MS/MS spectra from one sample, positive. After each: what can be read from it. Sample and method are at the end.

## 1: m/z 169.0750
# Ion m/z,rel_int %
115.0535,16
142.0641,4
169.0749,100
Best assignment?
Tentatively Norharman, c1ccc2c(c1)[nH]c1cnccc12 (C11H8N2, [M+H]+). Likely class: Indoles and derivatives. Retention time: 3.4 min.
Annotated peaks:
m/z 115.0535 C9H7+
m/z 142.0641 C10H8N+
m/z 169.0749 C11H9N2+ (precursor)
Structure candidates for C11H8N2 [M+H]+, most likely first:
Norharman, c1ccc2c(c1)[nH]c1cnccc12 (54%)
5-Carboline, c1ccc2c(c1)[nH]c1ccncc12 (4%)
not listed (42%)

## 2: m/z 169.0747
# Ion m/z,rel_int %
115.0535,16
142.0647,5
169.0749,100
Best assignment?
Tentatively Norharman, c1ccc2c(c1)[nH]c1cnccc12 (C11H8N2, [M+H]+). Retention time: 3.4 min.
Annotated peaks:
m/z 115.0535 C9H7+
m/z 142.0647 C10H8N+
m/z 169.0749 C11H9N2+ (precursor)
Structure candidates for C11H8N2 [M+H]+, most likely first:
Norharman, c1ccc2c(c1)[nH]c1cnccc12 (54%)
5-Carboline, c1ccc2c(c1)[nH]c1ccncc12 (4%)
not listed (42%)

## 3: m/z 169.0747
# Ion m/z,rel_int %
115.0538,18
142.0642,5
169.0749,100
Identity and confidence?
Tentatively Norharman, c1ccc2c(c1)[nH]c1cnccc12 (C11H8N2, [M+H]+). Retention time: 3.6 min.
Annotated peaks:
m/z 115.0538 C9H7+
m/z 142.0642 C10H8N+
m/z 169.0749 C11H9N2+ (precursor)
Structure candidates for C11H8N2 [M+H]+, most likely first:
Norharman, c1ccc2c(c1)[nH]c1cnccc12 (54%)
5-Carboline, c1ccc2c(c1)[nH]c1ccncc12 (4%)
not listed (42%)

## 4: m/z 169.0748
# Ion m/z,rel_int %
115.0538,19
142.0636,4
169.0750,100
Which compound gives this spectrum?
Tentatively Norharman, c1ccc2c(c1)[nH]c1cnccc12 (C11H8N2, [M+H]+). Retention time: 3.6 min.
Annotated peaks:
m/z 115.0538 C9H7+
m/z 142.0636 C10H8N+
m/z 169.0750 C11H9N2+ (precursor)
Structure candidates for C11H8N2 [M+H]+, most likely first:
Norharman, c1ccc2c(c1)[nH]c1cnccc12 (54%)
5-Carboline, c1ccc2c(c1)[nH]c1ccncc12 (4%)
not listed (42%)

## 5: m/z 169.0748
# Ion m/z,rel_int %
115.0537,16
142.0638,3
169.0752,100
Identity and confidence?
Tentatively Norharman, c1ccc2c(c1)[nH]c1cnccc12 (C11H8N2, [M+H]+). Likely class: Indoles and derivatives. Retention time: 3.9 min.
Annotated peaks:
m/z 115.0537 C9H7+
m/z 142.0638 C10H8N+
m/z 169.0752 C11H9N2+ (precursor)
Structure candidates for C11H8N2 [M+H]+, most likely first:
Norharman, c1ccc2c(c1)[nH]c1cnccc12 (54%)
5-Carboline, c1ccc2c(c1)[nH]c1ccncc12 (4%)
not listed (42%)

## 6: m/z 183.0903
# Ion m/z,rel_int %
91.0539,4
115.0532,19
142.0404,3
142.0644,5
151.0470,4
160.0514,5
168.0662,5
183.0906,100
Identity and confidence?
[M+H]+ of C12H10N2, probably Harman, Cc1nccc2c1[nH]c1ccccc12. Retention time: 3.9 min.
Annotated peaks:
m/z 91.0539 C7H7+
m/z 115.0532 C9H7+
m/z 142.0644 C10H8N+
m/z 183.0906 C12H11N2+ (precursor)
Structure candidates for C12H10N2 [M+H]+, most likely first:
Harman, Cc1nccc2c1[nH]c1ccccc12 (86%)
not listed (14%)

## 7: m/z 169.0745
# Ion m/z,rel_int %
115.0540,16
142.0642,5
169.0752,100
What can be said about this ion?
Tentatively Norharman, c1ccc2c(c1)[nH]c1cnccc12 (C11H8N2, [M+H]+). Retention time: 3.9 min.
Annotated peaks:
m/z 115.0540 C9H7+
m/z 142.0642 C10H8N+
m/z 169.0752 C11H9N2+ (precursor)
Structure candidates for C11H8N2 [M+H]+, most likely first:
Norharman, c1ccc2c(c1)[nH]c1cnccc12 (54%)
5-Carboline, c1ccc2c(c1)[nH]c1ccncc12 (4%)
not listed (42%)

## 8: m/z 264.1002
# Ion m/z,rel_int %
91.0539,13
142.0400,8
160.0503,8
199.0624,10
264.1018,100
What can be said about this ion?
Likely formula C17H13NO2 ([M+H]+, ion C17H14NO2+). Retention time: 4.1 min.
Annotated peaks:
m/z 91.0539 C7H7+
m/z 264.1018 C17H14NO2+ (precursor)

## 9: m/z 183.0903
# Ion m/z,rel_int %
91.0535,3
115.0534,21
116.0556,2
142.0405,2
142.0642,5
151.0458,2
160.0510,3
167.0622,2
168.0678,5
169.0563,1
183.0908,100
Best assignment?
[M+H]+ of C12H10N2, probably Harman, Cc1nccc2c1[nH]c1ccccc12. Retention time: 4.1 min.
Annotated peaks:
m/z 91.0535 C7H7+
m/z 115.0534 C9H7+
m/z 142.0642 C10H8N+
m/z 183.0908 C12H11N2+ (precursor)
Structure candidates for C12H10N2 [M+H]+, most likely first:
Harman, Cc1nccc2c1[nH]c1ccccc12 (89%)
not listed (11%)

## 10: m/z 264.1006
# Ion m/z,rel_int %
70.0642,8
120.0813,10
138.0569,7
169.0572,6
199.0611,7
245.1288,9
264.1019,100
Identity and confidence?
Ion formula C17H14NO2+; adduct and structure open. This scan alone may not settle the call. Retention time: 4.3 min.

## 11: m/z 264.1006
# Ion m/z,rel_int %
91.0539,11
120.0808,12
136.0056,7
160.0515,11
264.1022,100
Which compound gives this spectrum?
Ion formula probably C17H14NO2+. Retention time: 4.3 min.
Annotated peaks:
m/z 91.0539 C7H7+
m/z 264.1022 C17H14NO2+ (precursor)

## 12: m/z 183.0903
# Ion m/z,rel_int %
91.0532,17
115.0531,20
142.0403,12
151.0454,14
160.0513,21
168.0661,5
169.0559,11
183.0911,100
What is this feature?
[M+H]+ of C12H10N2, probably Harman, Cc1nccc2c1[nH]c1ccccc12. Retention time: 4.6 min.

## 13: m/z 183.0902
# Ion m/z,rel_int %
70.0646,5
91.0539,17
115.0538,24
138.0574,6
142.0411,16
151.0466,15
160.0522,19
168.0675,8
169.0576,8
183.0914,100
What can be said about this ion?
[M+H]+ of C12H10N2, probably Harman, Cc1nccc2c1[nH]c1ccccc12. Retention time: 4.7 min.

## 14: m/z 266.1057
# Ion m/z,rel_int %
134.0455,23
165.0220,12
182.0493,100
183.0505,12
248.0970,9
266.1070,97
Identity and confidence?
[M+H]+ of C11H15N5OS, probably CSc1nc(NCC=C(C)CO)c2[nH]cnc2n1. Likely class: Imidazopyrimidines. Retention time: 4.8 min.
Annotated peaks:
m/z 134.0455 C5H4N5+
m/z 165.0220 C6H5N4S+
m/z 182.0493 C6H8N5S+
m/z 248.0970 C11H14N5S+
m/z 266.1070 C11H16N5OS+ (precursor)
Structure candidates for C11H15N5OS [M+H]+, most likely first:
CSc1nc(NCC=C(C)CO)c2[nH]cnc2n1 (73%)
not listed (27%)

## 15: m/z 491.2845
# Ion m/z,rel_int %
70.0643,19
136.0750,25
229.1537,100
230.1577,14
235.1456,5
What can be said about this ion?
Tentatively tyrosyl-l-valyl-l-prolyl-l-leucine, CC(C)CC(NC(=O)C1CCCN1C(=O)C(NC(=O)C(N)Cc1ccc(O)cc1)C(C)C)C(=O)O or a related isomer (C25H38N4O6, [M+H]+). Retention time: 4.9 min.
Annotated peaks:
m/z 70.0643 C4H8N+
m/z 136.0750 C8H10NO+
m/z 229.1537 C11H21N2O3+
m/z 235.1456 C18H19+
Structure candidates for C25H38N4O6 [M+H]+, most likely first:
tyrosyl-l-valyl-l-prolyl-l-leucine, CC(C)CC(NC(=O)C1CCCN1C(=O)C(NC(=O)C(N)Cc1ccc(O)cc1)C(C)C)C(=O)O (45%)
CCC(C)C(NC(=O)C1CCCN1C(=O)C(NC(=O)C(N)Cc1ccc(O)cc1)C(C)C)C(=O)O (in silico) (4%)
not listed (51%)

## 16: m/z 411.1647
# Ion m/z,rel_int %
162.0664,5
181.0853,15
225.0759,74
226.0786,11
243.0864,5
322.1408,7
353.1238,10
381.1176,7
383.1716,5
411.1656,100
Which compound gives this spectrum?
Tentative formulas, best first: C20H27O9+ 0.42; C21H23N4O5+ 0.24. Retention time: 5.1 min.

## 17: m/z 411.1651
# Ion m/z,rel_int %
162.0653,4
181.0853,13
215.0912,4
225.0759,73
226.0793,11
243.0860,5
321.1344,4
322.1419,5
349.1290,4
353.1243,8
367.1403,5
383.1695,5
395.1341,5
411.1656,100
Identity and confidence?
Tentative formulas, best first: C21H23N4O5+ 0.31. Retention time: 5.1 min.

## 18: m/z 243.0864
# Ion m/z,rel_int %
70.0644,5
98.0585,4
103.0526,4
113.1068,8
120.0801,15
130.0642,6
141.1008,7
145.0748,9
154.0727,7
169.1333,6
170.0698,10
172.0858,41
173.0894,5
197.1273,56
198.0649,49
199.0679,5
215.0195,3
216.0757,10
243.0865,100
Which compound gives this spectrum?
C12H10N4O2, seen as [M+H]+; assigned to lumichrome, Cc1cc2nc3[nH]c(=O)[nH]c(=O)c3nc2cc1C. Retention time: 5.1 min.
Annotated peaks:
m/z 103.0526 C8H7+
m/z 130.0642 C9H8N+
m/z 145.0748 C9H9N2+
m/z 170.0698 C10H8N3+
m/z 172.0858 C10H10N3+
m/z 198.0649 C11H8N3O+
m/z 216.0757 C11H10N3O2+
m/z 243.0865 C12H11N4O2+ (precursor)
Structure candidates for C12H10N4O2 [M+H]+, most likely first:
lumichrome, Cc1cc2nc3[nH]c(=O)[nH]c(=O)c3nc2cc1C (96%)
not listed (4%)

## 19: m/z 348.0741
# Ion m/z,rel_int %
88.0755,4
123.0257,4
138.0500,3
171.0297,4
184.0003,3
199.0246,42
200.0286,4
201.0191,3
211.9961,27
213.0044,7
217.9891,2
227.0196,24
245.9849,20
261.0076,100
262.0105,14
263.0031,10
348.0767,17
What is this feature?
Ion formula probably C14H22NO3S3+. Retention time: 5.2 min.
Annotated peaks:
m/z 123.0257 C7H7S+
m/z 171.0297 C8H11S2+
m/z 199.0246 C9H11OS2+
m/z 227.0196 C10H11O2S2+
m/z 261.0076 C10H13O2S3+
m/z 348.0767 C14H22NO3S3+ (precursor)

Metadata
Source: Burkholderia
Instrument: impact
This injection: strain: Burkholderia cenocepacia C5424; extract: ethyl acetate; time: 24 h; medium: LB
Title: Burkholderia trimethoprim LB
